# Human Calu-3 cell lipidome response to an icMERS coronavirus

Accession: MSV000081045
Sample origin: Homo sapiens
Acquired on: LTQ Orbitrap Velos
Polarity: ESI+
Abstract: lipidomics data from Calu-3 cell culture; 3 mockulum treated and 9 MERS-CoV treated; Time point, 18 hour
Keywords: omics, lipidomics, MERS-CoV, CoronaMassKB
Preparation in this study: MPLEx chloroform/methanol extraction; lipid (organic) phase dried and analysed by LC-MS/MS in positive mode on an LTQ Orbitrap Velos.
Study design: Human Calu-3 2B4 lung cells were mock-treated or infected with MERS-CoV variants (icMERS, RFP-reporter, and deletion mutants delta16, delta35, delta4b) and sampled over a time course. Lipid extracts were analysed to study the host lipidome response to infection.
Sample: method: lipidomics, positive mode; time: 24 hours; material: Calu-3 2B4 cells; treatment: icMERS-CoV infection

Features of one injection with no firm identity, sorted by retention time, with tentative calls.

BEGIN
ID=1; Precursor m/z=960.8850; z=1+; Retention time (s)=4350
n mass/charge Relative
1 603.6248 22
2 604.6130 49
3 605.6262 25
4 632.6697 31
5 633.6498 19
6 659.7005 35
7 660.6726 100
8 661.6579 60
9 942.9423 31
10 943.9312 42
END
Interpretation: Tentative composition C61H116NO6+. What was isolated is the M+2 isotope of that ion.

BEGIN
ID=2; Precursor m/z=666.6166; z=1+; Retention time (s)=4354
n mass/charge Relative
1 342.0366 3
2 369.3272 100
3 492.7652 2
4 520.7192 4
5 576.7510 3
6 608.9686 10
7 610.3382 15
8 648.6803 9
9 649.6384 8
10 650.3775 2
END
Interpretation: Ion formula C45H80NO2+; adduct and structure open. This scan alone may not settle the call.

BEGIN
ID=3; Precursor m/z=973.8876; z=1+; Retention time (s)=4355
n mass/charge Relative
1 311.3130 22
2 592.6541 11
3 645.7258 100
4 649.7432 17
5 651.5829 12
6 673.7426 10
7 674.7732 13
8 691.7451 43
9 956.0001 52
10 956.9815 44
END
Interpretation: Tentative composition C61H117N2O6+. This ion alone may not settle the call.

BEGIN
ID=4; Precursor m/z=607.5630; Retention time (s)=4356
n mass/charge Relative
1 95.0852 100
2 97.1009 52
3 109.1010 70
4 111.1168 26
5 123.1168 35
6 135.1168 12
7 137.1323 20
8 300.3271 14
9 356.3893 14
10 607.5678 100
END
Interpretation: Tentative composition C39H75O4+. This scan alone may not settle the call. Estimated probability 0.70.
Peak formulas, by exact mass: 607.5678: C39H75O4+ (precursor) | 137.1323: C10H17+ | 135.1168: C10H15+ | 123.1168: C9H15+ | 111.1168: C8H15+ | 109.1010: C8H13+ | 97.1009: C7H13+ | 95.0852: C7H11+

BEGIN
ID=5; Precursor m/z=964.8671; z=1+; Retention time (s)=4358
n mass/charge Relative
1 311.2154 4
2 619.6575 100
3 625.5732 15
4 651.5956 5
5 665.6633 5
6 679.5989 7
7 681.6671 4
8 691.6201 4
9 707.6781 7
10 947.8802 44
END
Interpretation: Tentative composition C63H114NO5+. This scan alone may not settle the call.

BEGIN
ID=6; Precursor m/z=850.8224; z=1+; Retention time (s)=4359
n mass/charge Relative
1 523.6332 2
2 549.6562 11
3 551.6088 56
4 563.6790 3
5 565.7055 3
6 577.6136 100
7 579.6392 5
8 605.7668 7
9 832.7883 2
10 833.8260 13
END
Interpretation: Tentative composition C54H108NO5+. This scan alone may not settle the call. Estimated probability 0.82.

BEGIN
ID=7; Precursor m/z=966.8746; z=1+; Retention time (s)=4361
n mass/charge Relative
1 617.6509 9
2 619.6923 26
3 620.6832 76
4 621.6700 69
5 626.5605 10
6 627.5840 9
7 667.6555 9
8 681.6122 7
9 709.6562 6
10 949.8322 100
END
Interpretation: Tentative composition C63H114NO5+. What was isolated is the M+2 isotope of that ion.

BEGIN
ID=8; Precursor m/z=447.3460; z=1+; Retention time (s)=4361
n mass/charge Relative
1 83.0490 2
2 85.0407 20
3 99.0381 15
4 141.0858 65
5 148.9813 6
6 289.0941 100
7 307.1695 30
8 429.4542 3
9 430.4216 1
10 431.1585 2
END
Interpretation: Tentative composition C28H47O4+. This scan alone may not settle the call. Some main peaks are unassigned, so the spectrum may be mixed.

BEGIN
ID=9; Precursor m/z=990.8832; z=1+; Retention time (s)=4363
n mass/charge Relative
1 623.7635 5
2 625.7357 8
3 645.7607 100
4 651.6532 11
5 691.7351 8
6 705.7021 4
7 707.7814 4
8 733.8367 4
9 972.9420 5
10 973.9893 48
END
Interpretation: Tentative composition C65H116NO5+. This scan alone may not settle the call.

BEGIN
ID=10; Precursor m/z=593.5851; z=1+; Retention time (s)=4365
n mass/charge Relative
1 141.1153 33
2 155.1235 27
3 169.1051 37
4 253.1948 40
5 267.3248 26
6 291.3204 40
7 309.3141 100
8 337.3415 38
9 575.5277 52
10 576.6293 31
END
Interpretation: Tentative composition C39H77O3+.

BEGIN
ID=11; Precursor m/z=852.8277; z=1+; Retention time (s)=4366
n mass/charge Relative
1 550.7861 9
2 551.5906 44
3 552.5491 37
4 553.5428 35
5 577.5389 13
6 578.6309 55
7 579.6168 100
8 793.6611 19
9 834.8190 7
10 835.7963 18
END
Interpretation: Tentative composition C54H108NO5+. What was isolated is the M+2 isotope of that ion.

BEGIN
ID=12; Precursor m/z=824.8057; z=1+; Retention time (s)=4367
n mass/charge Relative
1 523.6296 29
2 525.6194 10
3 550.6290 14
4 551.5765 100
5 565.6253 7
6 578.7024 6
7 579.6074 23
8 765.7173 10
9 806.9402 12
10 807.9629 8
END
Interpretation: Tentative composition C52H106NO5+. Estimated probability 0.80.
Peak formulas, by exact mass: 579.6074: C39H79O2+ | 565.6253: C39H81O+ | 551.5765: C37H75O2+ | 550.6290: C38H80N+

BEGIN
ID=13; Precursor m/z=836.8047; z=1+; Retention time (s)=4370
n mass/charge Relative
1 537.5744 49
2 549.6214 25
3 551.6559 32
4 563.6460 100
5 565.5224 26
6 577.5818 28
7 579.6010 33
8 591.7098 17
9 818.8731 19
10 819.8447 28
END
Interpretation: Tentative composition C53H106NO5+.

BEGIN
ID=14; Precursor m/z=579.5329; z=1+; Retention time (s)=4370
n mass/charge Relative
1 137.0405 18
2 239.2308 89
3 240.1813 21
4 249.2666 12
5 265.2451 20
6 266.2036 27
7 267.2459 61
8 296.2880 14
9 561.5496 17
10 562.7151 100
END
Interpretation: Ion formula C37H71O4+; adduct and structure open. This scan alone may not settle the call.

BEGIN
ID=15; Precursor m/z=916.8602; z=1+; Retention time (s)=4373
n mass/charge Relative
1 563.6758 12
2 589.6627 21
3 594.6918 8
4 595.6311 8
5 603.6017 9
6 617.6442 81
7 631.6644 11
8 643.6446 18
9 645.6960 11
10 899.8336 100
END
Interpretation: Tentative composition C59H112NO5+. What was isolated is the M+2 isotope of that ion. Estimated probability 0.64.

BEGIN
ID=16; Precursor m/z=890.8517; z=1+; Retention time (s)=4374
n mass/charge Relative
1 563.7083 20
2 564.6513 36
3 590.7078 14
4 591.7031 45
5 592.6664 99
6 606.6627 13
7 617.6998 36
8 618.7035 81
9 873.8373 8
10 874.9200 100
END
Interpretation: Tentative composition C57H112NO5+. This scan alone may not settle the call.

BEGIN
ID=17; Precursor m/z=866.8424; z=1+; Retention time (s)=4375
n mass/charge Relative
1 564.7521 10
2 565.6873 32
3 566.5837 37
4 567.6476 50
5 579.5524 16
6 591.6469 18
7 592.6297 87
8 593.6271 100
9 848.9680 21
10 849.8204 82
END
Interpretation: Tentative composition C55H110NO5+. What was isolated is the M+2 isotope of that ion.

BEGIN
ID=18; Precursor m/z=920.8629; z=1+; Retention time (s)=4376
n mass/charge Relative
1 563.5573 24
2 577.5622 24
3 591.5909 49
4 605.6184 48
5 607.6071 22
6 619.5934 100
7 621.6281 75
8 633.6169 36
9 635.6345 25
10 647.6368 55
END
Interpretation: Tentative composition C58H114NO6+.

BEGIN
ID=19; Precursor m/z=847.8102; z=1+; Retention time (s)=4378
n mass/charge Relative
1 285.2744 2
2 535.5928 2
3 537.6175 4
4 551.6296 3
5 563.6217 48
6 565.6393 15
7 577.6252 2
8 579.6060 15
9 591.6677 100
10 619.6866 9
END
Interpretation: Tentative composition C55H107O5+. This scan alone may not settle the call.

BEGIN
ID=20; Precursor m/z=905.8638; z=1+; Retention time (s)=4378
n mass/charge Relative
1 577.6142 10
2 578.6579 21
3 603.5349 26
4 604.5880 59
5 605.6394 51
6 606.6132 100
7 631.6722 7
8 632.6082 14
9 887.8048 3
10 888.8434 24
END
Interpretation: Tentative composition C57H113N2O5+. This scan alone may not settle the call.

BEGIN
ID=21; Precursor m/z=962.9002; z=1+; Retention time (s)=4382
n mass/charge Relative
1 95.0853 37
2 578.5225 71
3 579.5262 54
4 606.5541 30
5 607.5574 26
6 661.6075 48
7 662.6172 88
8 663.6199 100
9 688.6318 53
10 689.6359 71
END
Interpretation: Tentative composition C61H118NO6+. What was isolated is the M+2 isotope of that ion.

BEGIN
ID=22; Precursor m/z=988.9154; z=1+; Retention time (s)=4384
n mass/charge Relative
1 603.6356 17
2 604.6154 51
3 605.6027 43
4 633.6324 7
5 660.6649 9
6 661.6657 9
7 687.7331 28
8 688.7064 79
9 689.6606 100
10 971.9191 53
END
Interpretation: Tentative composition C63H120NO6+. What was isolated is the M+2 isotope of that ion.

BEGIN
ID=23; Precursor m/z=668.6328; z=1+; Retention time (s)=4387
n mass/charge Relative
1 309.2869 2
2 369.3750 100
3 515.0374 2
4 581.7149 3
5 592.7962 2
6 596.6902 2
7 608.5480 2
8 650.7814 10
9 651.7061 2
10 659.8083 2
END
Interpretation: Ion formula C45H82NO2+; adduct and structure open. This scan alone may not settle the call.

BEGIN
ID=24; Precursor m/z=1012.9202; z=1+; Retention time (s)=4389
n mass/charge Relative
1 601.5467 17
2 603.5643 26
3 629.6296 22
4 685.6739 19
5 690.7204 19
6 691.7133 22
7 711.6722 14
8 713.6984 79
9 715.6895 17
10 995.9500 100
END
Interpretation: Tentative composition C65H120NO6+. What was isolated is the M+2 isotope of that ion.

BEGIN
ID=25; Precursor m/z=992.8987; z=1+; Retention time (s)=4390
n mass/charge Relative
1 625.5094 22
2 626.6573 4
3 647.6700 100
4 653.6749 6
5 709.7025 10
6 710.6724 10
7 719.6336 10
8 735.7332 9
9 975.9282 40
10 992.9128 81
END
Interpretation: Tentative composition C65H118NO5+. This scan alone may not settle the call. Estimated probability 0.72.
Peak formulas, by exact mass: 719.6336: C49H83O3+ | 647.6700: C44H87O2+ | 626.6573: C44H84N+ | 625.5094: C40H67NO4+•

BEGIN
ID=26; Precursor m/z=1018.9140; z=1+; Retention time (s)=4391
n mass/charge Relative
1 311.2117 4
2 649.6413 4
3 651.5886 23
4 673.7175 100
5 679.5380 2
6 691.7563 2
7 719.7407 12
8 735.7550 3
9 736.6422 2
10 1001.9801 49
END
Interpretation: Tentative composition C67H120NO5+. This scan alone may not settle the call.

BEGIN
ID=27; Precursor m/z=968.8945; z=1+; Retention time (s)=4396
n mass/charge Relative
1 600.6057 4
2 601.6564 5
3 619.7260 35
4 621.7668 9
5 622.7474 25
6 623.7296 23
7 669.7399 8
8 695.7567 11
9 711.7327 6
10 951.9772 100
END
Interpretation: Tentative composition C63H118NO5+. This scan alone may not settle the call.

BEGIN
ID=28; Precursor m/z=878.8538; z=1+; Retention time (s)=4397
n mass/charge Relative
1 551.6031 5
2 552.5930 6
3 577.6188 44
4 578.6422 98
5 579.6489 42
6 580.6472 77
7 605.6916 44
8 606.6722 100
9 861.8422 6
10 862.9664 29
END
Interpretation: Tentative composition C56H112NO5+. This scan alone may not settle the call.

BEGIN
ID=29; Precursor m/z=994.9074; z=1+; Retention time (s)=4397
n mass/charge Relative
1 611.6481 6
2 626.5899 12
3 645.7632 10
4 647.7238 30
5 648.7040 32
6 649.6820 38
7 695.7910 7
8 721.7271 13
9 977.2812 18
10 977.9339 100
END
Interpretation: Tentative composition C65H118NO5+. What was isolated is the M+2 isotope of that ion.

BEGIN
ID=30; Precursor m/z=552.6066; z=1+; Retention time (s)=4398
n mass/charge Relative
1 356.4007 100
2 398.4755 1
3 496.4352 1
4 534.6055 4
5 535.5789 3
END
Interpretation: Tentative composition C37H78NO+.
